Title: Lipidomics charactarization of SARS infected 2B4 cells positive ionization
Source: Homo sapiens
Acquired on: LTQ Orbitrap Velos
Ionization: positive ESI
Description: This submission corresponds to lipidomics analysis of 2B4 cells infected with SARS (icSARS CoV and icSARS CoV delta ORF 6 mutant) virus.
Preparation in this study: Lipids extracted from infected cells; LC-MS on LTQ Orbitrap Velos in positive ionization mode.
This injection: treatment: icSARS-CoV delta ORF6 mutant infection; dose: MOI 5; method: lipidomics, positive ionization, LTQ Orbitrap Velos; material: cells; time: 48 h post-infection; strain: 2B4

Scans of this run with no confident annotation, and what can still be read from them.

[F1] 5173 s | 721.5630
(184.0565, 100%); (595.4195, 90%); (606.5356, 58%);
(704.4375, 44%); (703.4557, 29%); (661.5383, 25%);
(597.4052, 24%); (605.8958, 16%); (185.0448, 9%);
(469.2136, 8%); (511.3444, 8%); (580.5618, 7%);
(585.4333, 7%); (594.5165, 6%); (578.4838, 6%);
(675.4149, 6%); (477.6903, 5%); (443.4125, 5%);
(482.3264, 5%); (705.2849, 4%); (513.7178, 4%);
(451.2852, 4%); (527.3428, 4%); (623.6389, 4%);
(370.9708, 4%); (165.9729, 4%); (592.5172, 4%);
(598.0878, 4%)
Ion formula probably C42H78N2O5P+. A better scan would help confirm this. Some main peaks are unassigned, so the spectrum may be mixed.

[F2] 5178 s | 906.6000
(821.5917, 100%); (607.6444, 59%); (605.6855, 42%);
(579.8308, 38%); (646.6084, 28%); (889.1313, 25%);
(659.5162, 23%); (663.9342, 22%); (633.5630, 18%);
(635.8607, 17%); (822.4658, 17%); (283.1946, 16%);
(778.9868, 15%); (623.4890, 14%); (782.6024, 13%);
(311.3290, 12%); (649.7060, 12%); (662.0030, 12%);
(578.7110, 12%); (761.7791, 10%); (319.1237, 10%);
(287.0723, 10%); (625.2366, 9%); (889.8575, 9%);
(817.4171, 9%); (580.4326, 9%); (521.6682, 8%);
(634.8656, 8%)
Ion formula probably C47H87NO13P+. The selected precursor is its M+2 isotope peak.

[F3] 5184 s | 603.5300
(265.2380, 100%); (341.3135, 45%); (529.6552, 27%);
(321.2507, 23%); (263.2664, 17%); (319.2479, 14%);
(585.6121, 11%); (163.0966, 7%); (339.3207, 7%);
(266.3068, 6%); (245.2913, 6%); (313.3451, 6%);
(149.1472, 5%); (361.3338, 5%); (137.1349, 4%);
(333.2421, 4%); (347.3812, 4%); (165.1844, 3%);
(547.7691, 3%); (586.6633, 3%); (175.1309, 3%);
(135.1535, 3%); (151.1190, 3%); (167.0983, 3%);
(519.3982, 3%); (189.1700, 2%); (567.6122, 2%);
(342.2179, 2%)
Ion formula probably C39H71O4+. A better scan would help confirm this. Some main peaks are unassigned, so the spectrum may be mixed.

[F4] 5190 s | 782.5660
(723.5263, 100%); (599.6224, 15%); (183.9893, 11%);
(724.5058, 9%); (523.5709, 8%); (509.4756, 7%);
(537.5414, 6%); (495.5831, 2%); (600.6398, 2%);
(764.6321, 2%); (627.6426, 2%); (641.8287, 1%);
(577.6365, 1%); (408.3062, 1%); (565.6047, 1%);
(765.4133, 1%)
Ion formula probably C44H81NO8P+. A better scan would help confirm this.

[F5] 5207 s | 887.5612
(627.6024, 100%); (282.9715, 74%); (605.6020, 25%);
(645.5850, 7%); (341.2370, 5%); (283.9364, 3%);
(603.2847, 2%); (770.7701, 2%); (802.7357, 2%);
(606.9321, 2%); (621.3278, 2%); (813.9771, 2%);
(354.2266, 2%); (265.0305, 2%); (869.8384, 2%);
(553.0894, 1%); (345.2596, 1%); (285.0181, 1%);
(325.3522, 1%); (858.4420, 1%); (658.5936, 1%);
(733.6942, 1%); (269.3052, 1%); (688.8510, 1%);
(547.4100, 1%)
Ion formula probably C47H84O13P+. A better scan would help confirm this.

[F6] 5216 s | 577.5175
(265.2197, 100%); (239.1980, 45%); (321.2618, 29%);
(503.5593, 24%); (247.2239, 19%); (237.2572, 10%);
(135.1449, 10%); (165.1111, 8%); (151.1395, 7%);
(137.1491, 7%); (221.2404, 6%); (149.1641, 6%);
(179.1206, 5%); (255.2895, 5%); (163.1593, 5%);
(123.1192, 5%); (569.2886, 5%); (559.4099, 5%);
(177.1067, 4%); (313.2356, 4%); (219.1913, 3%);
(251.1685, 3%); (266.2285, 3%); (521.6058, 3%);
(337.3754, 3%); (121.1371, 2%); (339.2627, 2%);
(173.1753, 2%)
Ion formula probably C37H69O4+. A better scan would help confirm this. Some main peaks are unassigned, so the spectrum may be mixed.

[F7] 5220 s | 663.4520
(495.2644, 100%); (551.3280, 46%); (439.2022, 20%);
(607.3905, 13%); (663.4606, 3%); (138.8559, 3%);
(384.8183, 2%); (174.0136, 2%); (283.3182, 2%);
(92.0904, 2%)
[M+H]+ of C42H63O4P; probably Tris(2,4-di-tert-butylphenyl)phosphate, CC(C)(C)c1ccc(OP(=O)(Oc2ccc(C(C)(C)C)cc2C(C)(C)C)Oc2ccc(C(C)(C)C)cc2C(C)(C)C)c(C(C)(C)C)c1 or a near isomer. Confidence 0.75.
Candidates for C42H63O4P [M+H]+, with the chance of each: Tris(2,4-di-tert-butylphenyl)phosphate, CC(C)(C)c1ccc(OP(=O)(Oc2ccc(C(C)(C)C)cc2C(C)(C)C)Oc2ccc(C(C)(C)C)cc2C(C)(C)C)c(C(C)(C)C)c1 43%; tris(3,5-ditert-butylphenyl) phosphate, CC(C)(C)c1cc(OP(=O)(Oc2cc(C(C)(C)C)cc(C(C)(C)C)c2)Oc2cc(C(C)(C)C)cc(C(C)(C)C)c2)cc(C(C)(C)C)c1 4%; not listed 53%
Peak assignments: 663.4606 = C42H64O4P+ precursor; 607.3905 = C38H56O4P+ loss of C4H8; 551.3280 = C34H48O4P+ loss of C8H16; 495.2644 = C30H40O4P+ loss of C12H24; 439.2022 = C26H32O4P+

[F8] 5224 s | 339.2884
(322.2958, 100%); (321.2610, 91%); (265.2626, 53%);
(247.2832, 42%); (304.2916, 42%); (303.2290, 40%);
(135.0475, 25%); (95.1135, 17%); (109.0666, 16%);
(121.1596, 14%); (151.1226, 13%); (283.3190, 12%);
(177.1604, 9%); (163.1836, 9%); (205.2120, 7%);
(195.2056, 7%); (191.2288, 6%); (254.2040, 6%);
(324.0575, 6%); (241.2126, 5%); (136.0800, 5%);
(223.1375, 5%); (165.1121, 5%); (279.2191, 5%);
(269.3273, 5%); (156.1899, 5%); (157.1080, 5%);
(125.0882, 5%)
Ion formula C21H39O3+; adduct and structure open. A better scan would help confirm this. Some main peaks are unassigned, so the spectrum may be mixed.

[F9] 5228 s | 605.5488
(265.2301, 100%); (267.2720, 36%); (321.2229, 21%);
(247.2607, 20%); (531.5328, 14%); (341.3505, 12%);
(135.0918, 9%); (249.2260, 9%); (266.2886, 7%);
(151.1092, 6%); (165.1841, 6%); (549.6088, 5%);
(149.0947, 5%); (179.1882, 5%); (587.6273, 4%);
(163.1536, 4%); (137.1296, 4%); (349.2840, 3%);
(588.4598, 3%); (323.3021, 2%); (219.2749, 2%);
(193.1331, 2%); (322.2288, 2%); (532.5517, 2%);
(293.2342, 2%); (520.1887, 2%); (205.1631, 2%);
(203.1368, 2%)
Ion formula C39H73O4+; adduct and structure open. A better scan would help confirm this.

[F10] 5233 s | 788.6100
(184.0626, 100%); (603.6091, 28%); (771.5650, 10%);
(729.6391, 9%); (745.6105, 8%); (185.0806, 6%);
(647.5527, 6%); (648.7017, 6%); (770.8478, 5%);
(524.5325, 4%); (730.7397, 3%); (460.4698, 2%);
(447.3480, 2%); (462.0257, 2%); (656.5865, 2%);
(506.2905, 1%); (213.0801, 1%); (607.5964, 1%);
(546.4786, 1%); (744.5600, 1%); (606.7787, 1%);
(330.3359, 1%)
Ion formula probably C44H87NO8P+. A better scan would help confirm this. Some main peaks are unassigned, so the spectrum may be mixed.

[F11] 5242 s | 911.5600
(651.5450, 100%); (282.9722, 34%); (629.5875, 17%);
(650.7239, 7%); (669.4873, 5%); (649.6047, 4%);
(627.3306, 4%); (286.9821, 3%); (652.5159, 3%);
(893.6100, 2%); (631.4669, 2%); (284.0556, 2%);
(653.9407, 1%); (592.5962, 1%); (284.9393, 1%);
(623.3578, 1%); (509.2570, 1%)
A weak lead: PI 38:3, C47H85O13P, [M+Na]+. A better scan would help confirm this. Confidence 0.67.
Peak assignments: 629.5875 = C42H77O3+

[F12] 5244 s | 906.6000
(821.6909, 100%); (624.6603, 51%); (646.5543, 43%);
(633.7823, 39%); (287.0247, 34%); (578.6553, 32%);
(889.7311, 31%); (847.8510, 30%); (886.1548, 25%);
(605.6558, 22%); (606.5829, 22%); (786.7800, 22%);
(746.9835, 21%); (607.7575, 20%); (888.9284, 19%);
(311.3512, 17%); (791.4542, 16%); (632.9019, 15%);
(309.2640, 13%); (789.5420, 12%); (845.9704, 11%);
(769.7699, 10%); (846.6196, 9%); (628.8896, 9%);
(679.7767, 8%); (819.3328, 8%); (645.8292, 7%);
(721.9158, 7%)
Ion formula probably C47H89NO13P+. This ion alone may not settle the call. Some main peaks are unassigned, so the spectrum may be mixed.

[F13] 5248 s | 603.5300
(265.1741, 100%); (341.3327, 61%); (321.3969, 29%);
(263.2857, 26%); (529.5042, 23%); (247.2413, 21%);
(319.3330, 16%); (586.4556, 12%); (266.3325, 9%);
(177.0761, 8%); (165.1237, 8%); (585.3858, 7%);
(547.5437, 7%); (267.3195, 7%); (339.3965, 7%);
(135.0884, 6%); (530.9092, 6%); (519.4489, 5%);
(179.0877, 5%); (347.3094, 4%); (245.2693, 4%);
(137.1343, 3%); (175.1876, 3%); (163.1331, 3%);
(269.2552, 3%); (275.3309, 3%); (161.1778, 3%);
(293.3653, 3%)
Ion formula C39H71O4+; adduct and structure open. A better scan would help confirm this. Some main peaks are unassigned, so the spectrum may be mixed.

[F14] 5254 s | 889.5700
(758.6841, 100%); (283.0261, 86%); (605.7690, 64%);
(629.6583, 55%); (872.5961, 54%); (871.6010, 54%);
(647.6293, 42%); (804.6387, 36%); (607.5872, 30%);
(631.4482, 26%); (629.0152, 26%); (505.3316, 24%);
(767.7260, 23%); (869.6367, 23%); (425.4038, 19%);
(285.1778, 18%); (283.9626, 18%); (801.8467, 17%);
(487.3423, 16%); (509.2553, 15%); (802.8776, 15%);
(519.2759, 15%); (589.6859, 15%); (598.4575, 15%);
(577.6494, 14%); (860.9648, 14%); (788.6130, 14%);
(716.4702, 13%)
Ion formula probably C47H84O13P+. The selected precursor is its M+2 isotope peak.

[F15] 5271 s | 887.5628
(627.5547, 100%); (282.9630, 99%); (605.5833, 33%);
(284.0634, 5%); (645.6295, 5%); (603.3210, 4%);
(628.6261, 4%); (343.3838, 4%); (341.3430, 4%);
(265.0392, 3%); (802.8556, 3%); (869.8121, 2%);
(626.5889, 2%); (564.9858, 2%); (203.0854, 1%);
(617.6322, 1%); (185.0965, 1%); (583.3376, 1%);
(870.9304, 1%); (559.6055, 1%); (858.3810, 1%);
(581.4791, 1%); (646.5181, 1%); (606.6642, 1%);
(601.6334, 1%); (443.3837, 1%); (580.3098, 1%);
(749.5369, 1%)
A weak lead: PI 38:4, C47H83O13P, [M+H]+. A better scan would help confirm this. Confidence 0.64.
Peak assignments: 627.5547 = C38H75O6+; 605.5833 = C40H77O3+

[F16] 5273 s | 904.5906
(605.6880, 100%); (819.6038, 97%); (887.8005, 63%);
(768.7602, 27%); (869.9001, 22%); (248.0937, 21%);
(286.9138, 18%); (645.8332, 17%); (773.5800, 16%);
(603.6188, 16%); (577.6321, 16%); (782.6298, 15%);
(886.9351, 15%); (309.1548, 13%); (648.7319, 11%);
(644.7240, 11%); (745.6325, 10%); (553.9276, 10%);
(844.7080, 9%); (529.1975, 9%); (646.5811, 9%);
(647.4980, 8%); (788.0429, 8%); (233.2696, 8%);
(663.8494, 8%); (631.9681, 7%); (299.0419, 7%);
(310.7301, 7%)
Ion formula probably C47H87NO13P+. A better scan would help confirm this.

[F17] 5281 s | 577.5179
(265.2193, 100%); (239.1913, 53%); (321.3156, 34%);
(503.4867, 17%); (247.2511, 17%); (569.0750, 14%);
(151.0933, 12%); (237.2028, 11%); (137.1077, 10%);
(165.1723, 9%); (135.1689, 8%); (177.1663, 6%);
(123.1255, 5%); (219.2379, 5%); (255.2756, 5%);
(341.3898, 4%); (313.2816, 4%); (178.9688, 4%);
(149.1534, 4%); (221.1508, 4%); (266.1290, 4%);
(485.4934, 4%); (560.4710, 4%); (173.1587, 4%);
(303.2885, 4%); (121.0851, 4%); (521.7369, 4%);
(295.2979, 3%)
Ion formula probably C37H69O4+. Some main peaks are unassigned, so the spectrum may be mixed.

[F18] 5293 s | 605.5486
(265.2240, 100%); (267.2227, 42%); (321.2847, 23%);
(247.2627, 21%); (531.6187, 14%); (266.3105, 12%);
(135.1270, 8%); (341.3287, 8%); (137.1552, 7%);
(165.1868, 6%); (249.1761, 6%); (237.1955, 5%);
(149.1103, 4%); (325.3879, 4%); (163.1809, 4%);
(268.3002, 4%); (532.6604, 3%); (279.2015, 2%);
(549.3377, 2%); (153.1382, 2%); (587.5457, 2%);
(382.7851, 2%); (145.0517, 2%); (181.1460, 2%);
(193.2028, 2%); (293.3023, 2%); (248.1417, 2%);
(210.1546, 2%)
Ion formula C39H73O4+; adduct and structure open. A better scan would help confirm this. Some main peaks are unassigned, so the spectrum may be mixed.

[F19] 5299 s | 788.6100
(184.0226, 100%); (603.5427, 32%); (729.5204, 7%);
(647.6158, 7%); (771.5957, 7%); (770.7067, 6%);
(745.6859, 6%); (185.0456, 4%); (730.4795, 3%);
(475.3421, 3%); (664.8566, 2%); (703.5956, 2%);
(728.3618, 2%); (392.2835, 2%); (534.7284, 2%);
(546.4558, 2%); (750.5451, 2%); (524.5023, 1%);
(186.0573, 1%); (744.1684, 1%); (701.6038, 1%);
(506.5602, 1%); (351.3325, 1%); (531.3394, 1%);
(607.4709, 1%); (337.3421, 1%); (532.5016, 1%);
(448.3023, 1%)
Ion formula probably C44H87NO8P+. A better scan would help confirm this.
